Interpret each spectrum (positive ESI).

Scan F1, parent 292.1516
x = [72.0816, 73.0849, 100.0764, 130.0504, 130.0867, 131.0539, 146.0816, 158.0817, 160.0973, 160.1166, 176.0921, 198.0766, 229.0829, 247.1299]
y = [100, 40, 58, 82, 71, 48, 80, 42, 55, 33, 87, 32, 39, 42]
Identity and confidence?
Candidate ion formulas, none certain: C14H23NNaO4+, score 0.09. Small ions: 160.0973 C7H14NO3+, 158.0817 C7H12NO3+, 146.0816 C6H12NO3+, 130.0867 C6H12NO2+, 130.0504 C5H8NO3+, 100.0764 C5H10NO+, 72.0816 C4H10N+. RT 2.4 min.

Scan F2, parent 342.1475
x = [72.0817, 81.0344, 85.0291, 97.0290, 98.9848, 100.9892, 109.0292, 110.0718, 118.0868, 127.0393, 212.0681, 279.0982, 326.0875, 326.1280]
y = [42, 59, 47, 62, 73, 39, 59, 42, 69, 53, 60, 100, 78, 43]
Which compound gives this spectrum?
Small ions: 127.0393 C6H7O3+, 118.0868 C5H12NO2+, 110.0718 C5H8N3+, 109.0292 C6H5O2+, 97.0290 C5H5O2+, 85.0291 C4H5O2+. Often a marker: 110.0718 (histidine immonium); isomers are possible. RT 2.2 min.

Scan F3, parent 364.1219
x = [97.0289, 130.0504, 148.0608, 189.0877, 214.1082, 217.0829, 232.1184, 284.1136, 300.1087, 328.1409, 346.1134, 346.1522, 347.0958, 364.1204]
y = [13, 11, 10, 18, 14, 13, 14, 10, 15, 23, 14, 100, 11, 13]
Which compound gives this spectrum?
Ion formula probably C12H23NNaO10+. This ion alone may not settle the call. RT 2.1 min.

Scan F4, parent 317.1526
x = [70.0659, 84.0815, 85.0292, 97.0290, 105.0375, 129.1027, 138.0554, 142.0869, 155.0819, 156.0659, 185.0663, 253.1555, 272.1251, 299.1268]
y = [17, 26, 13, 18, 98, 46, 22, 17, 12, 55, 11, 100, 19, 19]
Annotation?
Candidate ion formulas, none certain: C14H25N2O4S+, score 0.48. Small ions: 156.0659 C7H10NO3+, 155.0819 C7H11N2O2+, 142.0869 C7H12NO2+, 138.0554 C7H8NO2+, 129.1027 C6H13N2O+, 97.0290 C5H5O2+, 85.0292 C4H5O2+, 84.0815 C5H10N+, 70.0659 C4H8N+. Often a marker: 84.0815 (lysine or pipecolate immonium), 70.0659 (proline immonium); isomers are possible. RT 2.3 min.

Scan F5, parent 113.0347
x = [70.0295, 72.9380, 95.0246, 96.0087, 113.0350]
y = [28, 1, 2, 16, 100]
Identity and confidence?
Likely Uracil, O=c1cc[nH]c(=O)[nH]1 or a close isomer (C4H4N2O2, [M+H]+). Class: Diazines. RT 2.4 min.
Candidates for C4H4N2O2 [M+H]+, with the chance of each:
  Uracil, O=c1cc[nH]c(=O)[nH]1 40%
  other 60%
Peaks:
  113.0350: precursor
  96.0087: C4H2NO2+
  95.0246: C4H3N2O+
  70.0295: C3H4NO+

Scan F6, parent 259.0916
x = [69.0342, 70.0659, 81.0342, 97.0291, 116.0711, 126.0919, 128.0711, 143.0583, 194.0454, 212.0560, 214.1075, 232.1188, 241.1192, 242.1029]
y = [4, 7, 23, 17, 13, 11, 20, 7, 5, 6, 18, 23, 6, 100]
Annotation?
Small ions: 128.0711 C6H10NO2+, 126.0919 C7H12NO+, 116.0711 C5H10NO2+, 97.0291 C5H5O2+, 81.0342 C5H5O+, 70.0659 C4H8N+. RT 2.1 min.

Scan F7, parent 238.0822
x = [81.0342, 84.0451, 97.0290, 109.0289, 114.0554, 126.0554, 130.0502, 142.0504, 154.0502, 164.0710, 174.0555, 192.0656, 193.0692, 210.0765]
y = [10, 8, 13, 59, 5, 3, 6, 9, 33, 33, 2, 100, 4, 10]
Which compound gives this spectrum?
Ion formula probably C10H12N3O4+. This spectrum alone may not be enough to confirm it. RT 2.1 min.
Peaks:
  164.0710: C9H10NO2+
  154.0502: C7H8NO3+
  142.0504: C6H8NO3+
  130.0502: C5H8NO3+
  114.0554: C5H8NO2+
  109.0289: C6H5O2+
  97.0290: C5H5O2+
  84.0451: C4H6NO+
  81.0342: C5H5O+

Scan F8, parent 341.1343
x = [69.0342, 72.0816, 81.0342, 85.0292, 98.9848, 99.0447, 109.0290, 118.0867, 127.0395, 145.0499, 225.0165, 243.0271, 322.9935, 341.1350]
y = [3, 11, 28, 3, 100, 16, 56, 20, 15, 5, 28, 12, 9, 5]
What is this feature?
Small ions: 127.0395 C6H7O3+, 118.0867 C5H12NO2+, 109.0290 C6H5O2+, 99.0447 C5H7O2+, 81.0342 C5H5O+, 72.0816 C4H10N+. RT 2.1 min.

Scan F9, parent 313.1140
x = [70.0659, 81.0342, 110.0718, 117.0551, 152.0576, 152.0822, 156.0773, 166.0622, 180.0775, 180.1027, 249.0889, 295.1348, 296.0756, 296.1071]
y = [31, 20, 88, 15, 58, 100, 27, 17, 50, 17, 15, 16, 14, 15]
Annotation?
Ion formula probably C12H17N4O6+. Class: Carboxylic acids and derivatives. RT 2.3 min.
Candidates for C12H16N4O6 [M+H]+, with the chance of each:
  CC(=O)NC(Cc1cnc[nH]1)C(=O)NC(CC(=O)O)C(=O)O (in silico) 8%
  CC(=O)NC(CC(=O)NC(Cc1cnc[nH]1)C(=O)O)C(=O)O 7%
  other 85%
Peaks:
  180.1027: C10H14NO2+
  180.0775: C8H10N3O2+
  166.0622: C7H8N3O2+
  156.0773: C6H10N3O2+
  152.0822: C7H10N3O+
  117.0551: C5H9O3+
  110.0718: C5H8N3+
  81.0342: C5H5O+
  70.0659: C4H8N+

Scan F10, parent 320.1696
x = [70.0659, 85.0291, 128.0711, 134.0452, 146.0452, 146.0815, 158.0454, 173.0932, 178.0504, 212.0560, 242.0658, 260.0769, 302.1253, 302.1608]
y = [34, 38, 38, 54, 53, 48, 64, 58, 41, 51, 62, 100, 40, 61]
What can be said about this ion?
Losses from the precursor: H2O to 302.1608. Small ions: 173.0932 C7H13N2O3+, 158.0454 C6H8NO4+, 146.0815 C6H12NO3+, 146.0452 C5H8NO4+, 128.0711 C6H10NO2+, 85.0291 C4H5O2+, 70.0659 C4H8N+. Often a marker: 70.0659 (proline immonium); isomers are possible. RT 2.3 min.

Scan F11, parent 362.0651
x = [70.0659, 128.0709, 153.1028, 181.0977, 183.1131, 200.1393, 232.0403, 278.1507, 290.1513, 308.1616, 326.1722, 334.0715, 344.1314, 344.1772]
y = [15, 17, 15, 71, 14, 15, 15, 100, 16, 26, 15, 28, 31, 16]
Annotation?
Losses from the precursor: CO to 334.0715. Small ions: 153.1028 C8H13N2O+, 128.0709 C6H10NO2+, 70.0659 C4H8N+. RT 2.3 min.

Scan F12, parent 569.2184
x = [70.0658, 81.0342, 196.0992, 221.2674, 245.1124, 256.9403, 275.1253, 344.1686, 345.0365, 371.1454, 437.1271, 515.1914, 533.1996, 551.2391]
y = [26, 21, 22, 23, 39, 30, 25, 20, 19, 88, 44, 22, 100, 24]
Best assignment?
Losses from the precursor: 2 H2O to 533.1996. Small ions: 81.0342 C5H5O+, 70.0658 C4H8N+. Often a marker: 70.0658 (proline immonium); isomers are possible. RT 2.4 min.

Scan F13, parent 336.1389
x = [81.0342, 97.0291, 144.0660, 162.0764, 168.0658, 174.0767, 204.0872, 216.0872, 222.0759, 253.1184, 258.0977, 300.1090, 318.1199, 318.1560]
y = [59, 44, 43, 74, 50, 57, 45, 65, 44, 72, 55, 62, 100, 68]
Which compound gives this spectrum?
Small ions: 174.0767 C7H12NO4+, 168.0658 C8H10NO3+, 144.0660 C6H10NO3+, 97.0291 C5H5O2+, 81.0342 C5H5O+. RT 1.9 min.

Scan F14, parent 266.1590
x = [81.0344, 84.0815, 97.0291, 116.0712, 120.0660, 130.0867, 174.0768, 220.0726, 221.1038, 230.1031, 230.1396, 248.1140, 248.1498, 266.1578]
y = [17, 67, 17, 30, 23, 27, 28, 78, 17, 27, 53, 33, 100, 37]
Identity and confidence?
Losses from the precursor: H2O to 248.1498, 2 H2O to 230.1396. Small ions: 130.0867 C6H12NO2+, 120.0660 C4H10NO3+, 116.0712 C5H10NO2+, 84.0815 C5H10N+. Often a marker: 84.0815 (lysine or pipecolate immonium); isomers are possible. RT 2.3 min.

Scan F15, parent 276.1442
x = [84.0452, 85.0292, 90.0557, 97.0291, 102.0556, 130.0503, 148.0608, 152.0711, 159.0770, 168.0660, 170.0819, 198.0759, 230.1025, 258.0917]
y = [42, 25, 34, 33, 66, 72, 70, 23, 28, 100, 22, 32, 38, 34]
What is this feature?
Losses from the precursor: C2H6O to 230.1025. Small ions: 170.0819 C8H12NO3+, 148.0608 C5H10NO4+, 130.0503 C5H8NO3+, 102.0556 C4H8NO2+, 97.0291 C5H5O2+, 90.0557 C3H8NO2+, 85.0292 C4H5O2+, 84.0452 C4H6NO+. Often a marker: 84.0452 (glutamate or glutamine fragment); isomers are possible. RT 2.2 min.

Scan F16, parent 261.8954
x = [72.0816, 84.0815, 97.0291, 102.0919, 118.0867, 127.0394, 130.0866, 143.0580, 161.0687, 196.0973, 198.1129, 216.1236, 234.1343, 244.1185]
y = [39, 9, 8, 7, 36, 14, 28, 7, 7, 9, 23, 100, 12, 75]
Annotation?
No confident match or formula. RT 2.3 min.

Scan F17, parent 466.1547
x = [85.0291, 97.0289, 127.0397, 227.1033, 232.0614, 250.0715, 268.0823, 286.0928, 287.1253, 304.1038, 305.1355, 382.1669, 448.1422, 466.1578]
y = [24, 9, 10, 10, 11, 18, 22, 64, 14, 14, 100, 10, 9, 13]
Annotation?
Likely formula C18H27NO13 ([M+H]+, ion C18H28NO13+). RT 2.4 min.
Peaks:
  466.1578: precursor
  304.1038: C12H18NO8+
  286.0928: C12H16NO7+
  268.0823: C12H14NO6+
  250.0715: C12H12NO5+
  232.0614: C12H10NO4+
  127.0397: C6H7O3+
  97.0289: C5H5O2+
  85.0291: C4H5O2+

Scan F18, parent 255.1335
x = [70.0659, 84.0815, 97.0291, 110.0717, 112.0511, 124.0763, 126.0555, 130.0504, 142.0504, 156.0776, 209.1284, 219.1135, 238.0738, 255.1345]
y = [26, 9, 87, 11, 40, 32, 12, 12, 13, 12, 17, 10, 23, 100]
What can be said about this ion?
Ion formula probably C12H19N2O4+. RT 2.3 min.
Peaks:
  255.1345: precursor
  219.1135: C12H15N2O2+
  209.1284: C11H17N2O2+
  142.0504: C6H8NO3+
  130.0504: C5H8NO3+
  126.0555: C6H8NO2+
  124.0763: C7H10NO+
  97.0291: C5H5O2+
  84.0815: C5H10N+
  70.0659: C4H8N+

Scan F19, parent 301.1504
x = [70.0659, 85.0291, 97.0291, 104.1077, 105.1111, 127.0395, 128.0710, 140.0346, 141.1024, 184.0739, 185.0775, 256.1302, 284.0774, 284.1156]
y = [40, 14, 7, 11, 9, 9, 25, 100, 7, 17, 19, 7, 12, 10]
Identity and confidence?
Ion formula probably C12H21N4O5+. This spectrum alone may not be enough to confirm it. RT 2.3 min.
Peaks:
  256.1302: C11H18N3O4+
  184.0739: C9H12O4+•
  141.1024: C7H13N2O+
  140.0346: C6H6NO3+
  128.0710: C6H10NO2+
  127.0395: C6H7O3+
  104.1077: C5H14NO+
  97.0291: C5H5O2+
  85.0291: C4H5O2+
  70.0659: C4H8N+

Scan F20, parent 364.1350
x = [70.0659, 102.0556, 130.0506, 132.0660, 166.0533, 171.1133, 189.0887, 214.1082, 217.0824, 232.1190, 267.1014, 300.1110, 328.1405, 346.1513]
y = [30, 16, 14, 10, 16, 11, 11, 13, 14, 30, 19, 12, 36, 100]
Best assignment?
Likely formula C13H21N3O9 ([M+H]+, ion C13H22N3O9+). RT 2.3 min.

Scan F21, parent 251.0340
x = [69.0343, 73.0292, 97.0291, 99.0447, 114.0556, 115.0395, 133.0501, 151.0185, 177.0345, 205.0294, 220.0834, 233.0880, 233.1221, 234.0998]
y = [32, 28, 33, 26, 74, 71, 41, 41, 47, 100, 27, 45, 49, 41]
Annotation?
Losses from the precursor: CH2O2 to 205.0294, C2H2O3 to 177.0345. Small ions: 133.0501 C5H9O4+, 115.0395 C5H7O3+, 114.0556 C5H8NO2+, 99.0447 C5H7O2+, 97.0291 C5H5O2+, 73.0292 C3H5O2+, 69.0343 C4H5O+. RT 2.4 min.

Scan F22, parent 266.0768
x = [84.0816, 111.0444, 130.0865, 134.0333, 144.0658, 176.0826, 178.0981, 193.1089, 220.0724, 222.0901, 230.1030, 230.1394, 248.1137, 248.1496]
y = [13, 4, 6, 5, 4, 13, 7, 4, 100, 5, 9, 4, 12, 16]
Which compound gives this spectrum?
Candidate ion formulas, none certain: C11H12N3O5+, score 0.90. If right, neutral C11H11N3O5, [M+H]+. Under C11H12N3O5+: peaks explained: 220.0724 C10H10N3O3+, 178.0981 C9H12N3O+, 176.0826 C9H10N3O+, 111.0444 C6H7O2+. Losses from the precursor: CH2O2 to 220.0724. RT 2.2 min.

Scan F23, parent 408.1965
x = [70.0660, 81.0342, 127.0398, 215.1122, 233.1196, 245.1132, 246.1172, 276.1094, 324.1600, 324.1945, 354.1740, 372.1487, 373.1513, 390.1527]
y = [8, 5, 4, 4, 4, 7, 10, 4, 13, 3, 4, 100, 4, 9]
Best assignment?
Ion formula probably C16H30N3O9+. This ion alone may not settle the call. Some main peaks are unassigned, so the spectrum may be mixed. RT 2.4 min.

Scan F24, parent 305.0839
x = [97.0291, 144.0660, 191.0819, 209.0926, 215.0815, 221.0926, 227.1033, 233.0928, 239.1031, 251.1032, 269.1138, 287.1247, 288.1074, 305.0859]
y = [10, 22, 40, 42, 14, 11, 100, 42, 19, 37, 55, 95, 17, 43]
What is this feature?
Likely calcium adduct ion: CaC10H21N2O4S+. RT 2.4 min.

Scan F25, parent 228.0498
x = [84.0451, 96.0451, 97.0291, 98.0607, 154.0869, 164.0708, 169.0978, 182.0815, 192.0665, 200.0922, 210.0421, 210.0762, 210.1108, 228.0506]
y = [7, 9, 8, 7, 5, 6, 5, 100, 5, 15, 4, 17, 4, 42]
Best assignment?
Small ions: 98.0607 C5H8NO+, 97.0291 C5H5O2+, 96.0451 C5H6NO+, 84.0451 C4H6NO+. RT 2.1 min.

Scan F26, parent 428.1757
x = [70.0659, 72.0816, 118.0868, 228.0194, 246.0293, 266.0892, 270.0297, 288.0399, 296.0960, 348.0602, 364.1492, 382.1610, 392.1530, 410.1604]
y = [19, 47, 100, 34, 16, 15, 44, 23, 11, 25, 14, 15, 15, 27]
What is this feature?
Small ions: 118.0868 C5H12NO2+, 72.0816 C4H10N+, 70.0659 C4H8N+. Often a marker: 70.0659 (proline immonium); isomers are possible. RT 2.0 min.

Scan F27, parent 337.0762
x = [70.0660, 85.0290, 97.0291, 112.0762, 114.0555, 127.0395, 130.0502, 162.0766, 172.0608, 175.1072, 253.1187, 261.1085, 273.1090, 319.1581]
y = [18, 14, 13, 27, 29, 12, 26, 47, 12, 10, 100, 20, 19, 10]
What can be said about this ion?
Small ions: 162.0766 C6H12NO4+, 130.0502 C5H8NO3+, 127.0395 C6H7O3+, 114.0555 C5H8NO2+, 112.0762 C6H10NO+, 97.0291 C5H5O2+, 85.0290 C4H5O2+. RT 1.9 min.

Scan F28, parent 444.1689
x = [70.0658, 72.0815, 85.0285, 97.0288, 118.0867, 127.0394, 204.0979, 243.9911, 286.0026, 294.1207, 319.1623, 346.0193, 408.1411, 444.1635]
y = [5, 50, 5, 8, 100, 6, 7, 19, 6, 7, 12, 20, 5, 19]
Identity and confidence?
Small ions: 127.0394 C6H7O3+, 118.0867 C5H12NO2+, 97.0288 C5H5O2+, 72.0815 C4H10N+. RT 1.9 min.

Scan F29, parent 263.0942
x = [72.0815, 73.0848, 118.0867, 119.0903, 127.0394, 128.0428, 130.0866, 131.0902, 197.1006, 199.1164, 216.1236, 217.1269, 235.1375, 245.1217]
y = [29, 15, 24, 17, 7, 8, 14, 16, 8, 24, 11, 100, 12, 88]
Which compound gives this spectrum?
Small ions: 127.0394 C6H7O3+, 72.0815 C4H10N+. RT 1.9 min.

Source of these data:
Source given for the study: cereal vinegar sediment (food)
Instrument: Q Exactive HF-X
Study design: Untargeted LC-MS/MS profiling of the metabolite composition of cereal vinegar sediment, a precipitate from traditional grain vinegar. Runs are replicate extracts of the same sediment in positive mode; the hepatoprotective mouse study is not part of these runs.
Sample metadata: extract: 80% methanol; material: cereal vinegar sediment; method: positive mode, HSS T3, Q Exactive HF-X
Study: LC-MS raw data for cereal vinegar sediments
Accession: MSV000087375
